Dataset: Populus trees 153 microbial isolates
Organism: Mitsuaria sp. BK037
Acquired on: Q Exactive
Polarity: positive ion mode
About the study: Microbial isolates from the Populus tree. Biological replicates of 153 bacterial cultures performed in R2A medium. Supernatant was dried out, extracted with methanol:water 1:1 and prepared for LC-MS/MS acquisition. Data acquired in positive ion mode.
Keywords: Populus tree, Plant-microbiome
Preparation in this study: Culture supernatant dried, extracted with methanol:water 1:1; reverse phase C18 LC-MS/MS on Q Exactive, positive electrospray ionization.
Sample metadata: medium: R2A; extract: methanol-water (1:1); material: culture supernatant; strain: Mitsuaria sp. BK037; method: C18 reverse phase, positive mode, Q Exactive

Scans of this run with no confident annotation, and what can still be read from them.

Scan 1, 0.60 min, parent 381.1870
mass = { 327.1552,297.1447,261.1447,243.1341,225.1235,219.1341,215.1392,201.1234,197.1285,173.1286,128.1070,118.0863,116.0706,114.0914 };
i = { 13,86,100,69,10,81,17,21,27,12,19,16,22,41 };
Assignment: Ion formula probably C15H29N2O9+.
Peaks: m/z 327.1552 C15H23N2O6+ loss of 3 H2O | m/z 297.1447 C14H21N2O5+ loss of CH8O4 | m/z 261.1447 C11H21N2O5+ | m/z 243.1341 C11H19N2O4+ | m/z 219.1341 C9H19N2O4+ | m/z 215.1392 C10H19N2O3+ | m/z 201.1234 C9H17N2O3+ | m/z 197.1285 C10H17N2O2+ | m/z 173.1286 C8H17N2O2+ | m/z 128.1070 C7H14NO+ | m/z 118.0863 C5H12NO2+ | m/z 116.0706 C5H10NO2+ | m/z 114.0914 C6H12NO+

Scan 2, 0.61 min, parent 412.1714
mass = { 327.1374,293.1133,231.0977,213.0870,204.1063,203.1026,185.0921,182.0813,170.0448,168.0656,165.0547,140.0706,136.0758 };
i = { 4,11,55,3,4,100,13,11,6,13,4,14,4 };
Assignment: [M+H]+ of C18H25N3O8; a weak lead is Thr-Glu-Tyr, CC(O)C(N)C(=O)NC(CCC(=O)O)C(=O)NC(Cc1ccc(O)cc1)C(=O)O or something close to it.
Structure candidates for C18H25N3O8 [M+H]+, most likely first: Thr-Glu-Tyr, CC(O)C(N)C(=O)NC(CCC(=O)O)C(=O)NC(Cc1ccc(O)cc1)C(=O)O, p=0.25 | none of these, p=0.75
Peaks: m/z 293.1133 C14H17N2O5+ | m/z 231.0977 C9H15N2O5+ | m/z 203.1026 C8H15N2O4+ | m/z 185.0921 C8H13N2O3+ | m/z 182.0813 C9H12NO3+ | m/z 170.0448 C7H8NO4+ | m/z 168.0656 C8H10NO3+ | m/z 140.0706 C7H10NO2+ | m/z 136.0758 C8H10NO+

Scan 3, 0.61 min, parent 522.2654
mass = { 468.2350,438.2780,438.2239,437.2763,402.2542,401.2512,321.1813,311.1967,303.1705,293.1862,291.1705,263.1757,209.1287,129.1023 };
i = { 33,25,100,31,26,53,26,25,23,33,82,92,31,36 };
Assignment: Mass differences fit 3 H2O to 468.2350.

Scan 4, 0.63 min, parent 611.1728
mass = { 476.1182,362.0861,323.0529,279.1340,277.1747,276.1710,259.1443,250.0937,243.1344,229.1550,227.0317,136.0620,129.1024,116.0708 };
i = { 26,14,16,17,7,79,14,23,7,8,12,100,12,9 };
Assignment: [M+H]+ of C21H27N10O10P; a weak lead is COCC1OC(n2cnc3c(N)ncnc32)C(OP(=O)(O)OCC2OC(n3cnc4c(N)ncnc43)C(O)C2O)C1O or something close to it.
Peaks: m/z 250.0937 C10H12N5O3+ | m/z 243.1344 C11H19N2O4+ | m/z 229.1550 C11H21N2O3+ | m/z 136.0620 C5H6N5+ | m/z 116.0708 C5H10NO2+

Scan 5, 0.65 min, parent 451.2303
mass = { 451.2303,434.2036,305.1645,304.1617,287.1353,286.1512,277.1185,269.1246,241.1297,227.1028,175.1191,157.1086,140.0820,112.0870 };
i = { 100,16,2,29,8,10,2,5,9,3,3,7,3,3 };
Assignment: [M+H]+ of C20H30N6O6; a weak lead is Arg-Glu-Phe, NC(N)=NCCCC(N)C(=O)NC(CCC(=O)O)C(=O)NC(Cc1ccccc1)C(=O)O or something close to it.
Structure candidates for C20H30N6O6 [M+H]+, most likely first: Arg-Glu-Phe, NC(N)=NCCCC(N)C(=O)NC(CCC(=O)O)C(=O)NC(Cc1ccccc1)C(=O)O, p=0.22 | none of these, p=0.78
Peaks: m/z 451.2303 C20H31N6O6+ (precursor) | m/z 434.2036 C20H28N5O6+ loss of NH3 | m/z 304.1617 C11H22N5O5+ | m/z 287.1353 C11H19N4O5+ | m/z 286.1512 C11H20N5O4+ | m/z 277.1185 C14H17N2O4+ | m/z 269.1246 C11H17N4O4+ | m/z 241.1297 C10H17N4O3+ | m/z 227.1028 C10H15N2O4+ | m/z 175.1191 C6H15N4O2+ | m/z 157.1086 C6H13N4O+ | m/z 140.0820 C6H10N3O+ | m/z 112.0870 C5H10N3+

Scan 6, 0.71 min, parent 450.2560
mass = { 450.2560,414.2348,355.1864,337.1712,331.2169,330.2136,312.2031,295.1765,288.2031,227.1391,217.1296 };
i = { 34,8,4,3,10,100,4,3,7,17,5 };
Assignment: No confident match or formula.

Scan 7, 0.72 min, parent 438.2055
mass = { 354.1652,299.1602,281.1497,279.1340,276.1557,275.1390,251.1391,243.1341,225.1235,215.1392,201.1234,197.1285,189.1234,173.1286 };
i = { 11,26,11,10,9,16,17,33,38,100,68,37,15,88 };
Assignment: Candidate ion formulas, none certain: C21H32N3O5S+ 0.52. If right, neutral C21H31N3O5S, [M+H]+. Assuming C21H32N3O5S+: fragments: 354.1652 C20H24N3OS+, 299.1602 C14H23N2O5+, 281.1497 C14H21N2O4+, 279.1340 C14H19N2O4+, 276.1557 C11H22N3O5+, 275.1390 C15H19N2O3+, 251.1391 C13H19N2O3+, 243.1341 C11H19N2O4+, 225.1235 C11H17N2O3+, 215.1392 C10H19N2O3+, 201.1234 C9H17N2O3+, 197.1285 C10H17N2O2+, 189.1234 C8H17N2O3+, 173.1286 C8H17N2O2+.

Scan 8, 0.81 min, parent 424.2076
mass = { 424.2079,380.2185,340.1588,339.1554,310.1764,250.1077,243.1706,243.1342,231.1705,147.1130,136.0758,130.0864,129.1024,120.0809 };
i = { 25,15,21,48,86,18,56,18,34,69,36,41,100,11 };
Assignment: [M+H]+ of C20H29N3O7; a weak lead is NCCCCCC(=O)NC(Cc1ccc(O)cc1)C(=O)NC(CCC(=O)O)C(=O)O or something close to it.
Peaks: m/z 424.2079 C20H30N3O7+ (precursor) | m/z 380.2185 C19H30N3O5+ loss of CO2 | m/z 339.1554 C16H23N2O6+ loss of C4H7NO | m/z 310.1764 C15H24N3O4+ | m/z 250.1077 C13H16NO4+ | m/z 243.1706 C12H23N2O3+ | m/z 243.1342 C11H19N2O4+ | m/z 231.1705 C11H23N2O3+ | m/z 147.1130 C6H15N2O2+ | m/z 136.0758 C8H10NO+ | m/z 130.0864 C6H12NO2+
